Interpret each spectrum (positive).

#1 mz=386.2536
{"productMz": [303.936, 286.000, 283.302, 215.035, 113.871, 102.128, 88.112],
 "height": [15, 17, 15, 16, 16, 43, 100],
 "ann": ["", "", "", "", "", "C6H16N+", "C5H14N+"]}
Tentative composition C20H36NO6+. The spectrum may be mixed. RT = 1186 s CE 30.

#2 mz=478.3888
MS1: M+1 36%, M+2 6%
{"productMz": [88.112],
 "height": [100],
 "ann": ["C5H14N+"]}
Tentative composition C29H52NO4+. Likely class: Steroids and steroid derivatives. RT = 1187 s CE 30.

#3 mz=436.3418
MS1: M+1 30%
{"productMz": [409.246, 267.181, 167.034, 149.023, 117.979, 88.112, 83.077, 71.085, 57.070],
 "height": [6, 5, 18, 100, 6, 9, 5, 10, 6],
 "ann": ["", "", "C8H7O4+", "C8H5O3+", "", "", "", "C5H11+", "C4H9+"]}
Likely formula C26H42O4 ([M+NH4]+, ion C26H46NO4+). Likely class: Benzene and substituted derivatives. RT = 1187 s CE 30.
Structure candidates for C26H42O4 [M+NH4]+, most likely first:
- Dinonyl phthalate, CCCCCCCCCOC(=O)c1ccccc1C(=O)OCCCCCCCCC, p=0.11
- Octyl decyl phthalate, CCCCCCCCCCOC(=O)c1ccccc1C(=O)OCCCCCCCC, p=0.05
- 1-O-heptyl 2-O-undecyl benzene-1,2-dicarboxylate, CCCCCCCCCCCOC(=O)c1ccccc1C(=O)OCCCCCCC, p=0.04
- bis(2-ethylheptyl) benzene-1,2-dicarboxylate, CCCCCC(CC)COC(=O)c1ccccc1C(=O)OCC(CC)CCCCC, p=0.03
- other, p=0.77

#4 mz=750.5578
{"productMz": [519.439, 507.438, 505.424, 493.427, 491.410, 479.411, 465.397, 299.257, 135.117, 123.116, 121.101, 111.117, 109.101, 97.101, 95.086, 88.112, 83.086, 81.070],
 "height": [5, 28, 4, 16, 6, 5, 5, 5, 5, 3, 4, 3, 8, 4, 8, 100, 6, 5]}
Fragments with one fitting formula: 109.101 C8H13+, 95.086 C7H11+, 88.112 C5H14N+, 83.086 C6H11+. The spectrum may be mixed. RT = 1187 s CE 30.

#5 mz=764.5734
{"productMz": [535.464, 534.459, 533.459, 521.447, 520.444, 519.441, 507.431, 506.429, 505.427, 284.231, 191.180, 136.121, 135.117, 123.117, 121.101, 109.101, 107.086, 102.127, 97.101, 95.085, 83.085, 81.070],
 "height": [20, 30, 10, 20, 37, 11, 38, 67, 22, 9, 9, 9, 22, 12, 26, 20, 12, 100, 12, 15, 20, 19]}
Fragments with one fitting formula: 135.117 C10H15+, 123.117 C9H15+, 121.101 C9H13+, 109.101 C8H13+, 107.086 C8H11+, 102.127 C6H16N+, 97.101 C7H13+, 95.085 C7H11+, 83.085 C6H11+, 81.070 C6H9+. The spectrum may be mixed. RT = 1187 s CE 30.

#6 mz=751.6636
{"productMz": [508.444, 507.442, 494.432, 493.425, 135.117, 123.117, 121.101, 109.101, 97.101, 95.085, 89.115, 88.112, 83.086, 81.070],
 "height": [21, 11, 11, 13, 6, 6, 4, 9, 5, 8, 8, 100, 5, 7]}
The ion is C46H88NO6+. The selected precursor is its M+1 isotope peak. RT = 1187 s CE 30.

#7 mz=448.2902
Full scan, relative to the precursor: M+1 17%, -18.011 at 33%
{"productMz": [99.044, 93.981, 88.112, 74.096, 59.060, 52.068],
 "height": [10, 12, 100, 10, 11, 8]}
Fragments with one fitting formula: 99.044 C5H7O2+, 88.112 C5H14N+, 74.096 C4H12N+, 59.060 C2H7N2+. RT = 1187 s CE 30.

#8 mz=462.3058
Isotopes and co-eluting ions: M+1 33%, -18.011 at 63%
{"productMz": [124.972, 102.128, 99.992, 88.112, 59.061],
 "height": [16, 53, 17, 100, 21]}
Fragments with one fitting formula: 102.128 C6H16N+, 88.112 C5H14N+, 59.061 C2H7N2+. RT = 1187 s CE 30.

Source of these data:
Sample origin: Caenorhabditis elegans
Instrument: Thermo Orbitrap ID-X Tribrid
Study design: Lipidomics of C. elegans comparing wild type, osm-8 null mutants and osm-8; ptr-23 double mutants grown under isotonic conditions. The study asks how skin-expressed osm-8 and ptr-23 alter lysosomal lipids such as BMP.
Time: day 1 adult
Genotype: osm-8(dr170) mutant
Material: whole worms (day 1 adults)
Method: positive mode lipidomics, C18
Medium: NGM plates with OP50, 51 mM NaCl
Project: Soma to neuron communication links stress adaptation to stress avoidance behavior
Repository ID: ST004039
